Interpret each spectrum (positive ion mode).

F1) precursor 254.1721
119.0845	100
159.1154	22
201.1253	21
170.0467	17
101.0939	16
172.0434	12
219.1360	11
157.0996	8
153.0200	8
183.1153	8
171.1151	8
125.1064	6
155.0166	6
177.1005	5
Losses from the precursor: H2O + NH3 to 219.1360. C14H24NO3+; most likely C14H20O3 as [M+NH4]+. No structure assigned. Estimated probability 0.76. Retention time: 183 s.

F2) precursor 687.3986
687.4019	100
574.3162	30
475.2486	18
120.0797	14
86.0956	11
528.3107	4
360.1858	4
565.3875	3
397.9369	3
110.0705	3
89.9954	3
C33H56N6NaO8+; most likely C33H56N6O8 as [M+Na]+. No structure assigned. A better scan would help confirm this. Estimated probability 0.88. Retention time: 201 s.

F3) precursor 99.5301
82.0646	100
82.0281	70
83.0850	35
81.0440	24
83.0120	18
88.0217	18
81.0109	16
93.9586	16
No confident formula. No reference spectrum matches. Retention time: 185 s.

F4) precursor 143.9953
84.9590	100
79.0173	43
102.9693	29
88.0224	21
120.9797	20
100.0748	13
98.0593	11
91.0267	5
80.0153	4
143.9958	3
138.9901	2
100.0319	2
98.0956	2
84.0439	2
Likely calcium adduct ion: CaC3H6NO3+. Estimated probability 0.58. Retention time: 184 s.

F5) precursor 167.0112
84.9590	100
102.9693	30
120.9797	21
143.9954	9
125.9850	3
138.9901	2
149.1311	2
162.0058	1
Reads as inorganic or metal-containing ion. Estimated probability 0.80. Retention time: 178 s.

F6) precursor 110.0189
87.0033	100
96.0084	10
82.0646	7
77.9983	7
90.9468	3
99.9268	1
Likely magnesium adduct ion: MgC2H4N3O+. A better scan would help confirm this. Estimated probability 0.90. Retention time: 202 s.

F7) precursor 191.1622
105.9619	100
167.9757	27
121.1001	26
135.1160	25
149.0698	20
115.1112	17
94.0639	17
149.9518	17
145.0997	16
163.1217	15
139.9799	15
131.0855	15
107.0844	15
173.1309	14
Best ion formula, uncertain: C10H23O3+. This spectrum alone may not be enough to confirm it. Retention time: 195 s.

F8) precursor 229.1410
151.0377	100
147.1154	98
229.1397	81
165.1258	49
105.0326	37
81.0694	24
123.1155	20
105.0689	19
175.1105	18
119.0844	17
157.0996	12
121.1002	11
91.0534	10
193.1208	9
Losses from the precursor: 3 H2O to 175.1105, CH2O2 + H2O to 165.1258. By mass alone: 123.1155 C9H15+, 121.1002 C9H13+, 81.0694 C6H9+. No confident formula. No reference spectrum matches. Retention time: 192 s.

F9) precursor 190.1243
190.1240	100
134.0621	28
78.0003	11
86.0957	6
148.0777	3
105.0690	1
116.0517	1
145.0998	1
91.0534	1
Losses from the precursor: C3H6 to 148.0777, C4H8 to 134.0621. C9H20NOS+; most likely C9H19NOS as [M+H]+. No structure assigned. Estimated probability 0.87. Retention time: 192 s.

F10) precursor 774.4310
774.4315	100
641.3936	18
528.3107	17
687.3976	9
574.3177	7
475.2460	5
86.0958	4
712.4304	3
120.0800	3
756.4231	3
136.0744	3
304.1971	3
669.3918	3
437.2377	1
Losses from the precursor: H2O to 756.4231. By mass alone: 136.0744 C8H10NO+, 120.0800 C8H10N+, 86.0958 C5H12N+. No confident formula. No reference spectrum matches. Retention time: 185 s.

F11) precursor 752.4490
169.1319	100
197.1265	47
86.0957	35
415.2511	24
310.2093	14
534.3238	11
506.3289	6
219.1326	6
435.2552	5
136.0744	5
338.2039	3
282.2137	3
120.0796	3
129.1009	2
By mass alone: 136.0744 C8H10NO+, 86.0957 C5H12N+. No confident formula. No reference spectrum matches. Retention time: 185 s.

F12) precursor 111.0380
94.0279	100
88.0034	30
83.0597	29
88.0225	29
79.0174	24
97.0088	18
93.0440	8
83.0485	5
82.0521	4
No confident formula. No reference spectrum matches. Retention time: 187 s.

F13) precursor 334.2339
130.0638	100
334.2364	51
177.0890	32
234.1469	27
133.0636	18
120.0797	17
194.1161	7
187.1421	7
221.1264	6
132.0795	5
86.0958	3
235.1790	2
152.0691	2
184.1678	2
C20H32NO3+; most likely C20H31NO3 as [M+H]+. No structure assigned. Likely class: Benzene and substituted derivatives. Estimated probability 0.84. Retention time: 175 s.

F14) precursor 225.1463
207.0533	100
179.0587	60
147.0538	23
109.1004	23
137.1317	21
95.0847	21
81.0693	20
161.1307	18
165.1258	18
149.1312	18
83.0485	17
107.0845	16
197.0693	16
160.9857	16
Losses from the precursor: C2H4O2 to 165.1258, CH2O2 + H2O to 161.1307. Fragment formulas: 165.1258 C11H17O+, 161.1307 C12H17+, 137.1317 C10H17+, 109.1004 C8H13+, 95.0847 C7H11+, 81.0693 C6H9+. C13H21O3+; most likely C13H20O3 as [M+H]+. No structure assigned. Retention time: 199 s.

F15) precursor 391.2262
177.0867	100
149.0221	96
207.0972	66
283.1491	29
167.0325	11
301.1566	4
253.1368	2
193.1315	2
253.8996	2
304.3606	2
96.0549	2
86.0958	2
Fragment formulas: 207.0972 C8H11N6O+, 177.0867 C7H9N6+, 167.0325 C8H7O4+, 149.0221 C8H5O3+. [M+H]+ of C15H30N6O6, probably Hexa(methoxymethyl)melamine, COCN(COC)c1nc(N(COC)COC)nc(N(COC)COC)n1. Likely class: Organonitrogen compounds. Estimated probability 0.79. Retention time: 198 s.
Structure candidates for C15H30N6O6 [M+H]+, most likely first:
- 79% Hexa(methoxymethyl)melamine, COCN(COC)c1nc(N(COC)COC)nc(N(COC)COC)n1
- 21% none of these

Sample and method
Source: Homo sapiens
Mass spectrometer: Q Exactive
Preparation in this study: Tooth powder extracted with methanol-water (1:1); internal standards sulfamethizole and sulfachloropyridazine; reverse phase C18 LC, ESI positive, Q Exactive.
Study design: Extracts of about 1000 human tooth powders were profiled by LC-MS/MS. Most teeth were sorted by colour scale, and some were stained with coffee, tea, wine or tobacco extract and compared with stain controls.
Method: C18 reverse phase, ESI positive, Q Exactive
Clinical group: no disease reported
Material: tooth powder
Extract: methanol-water (1:1)
Study: phase2 1000 teeth
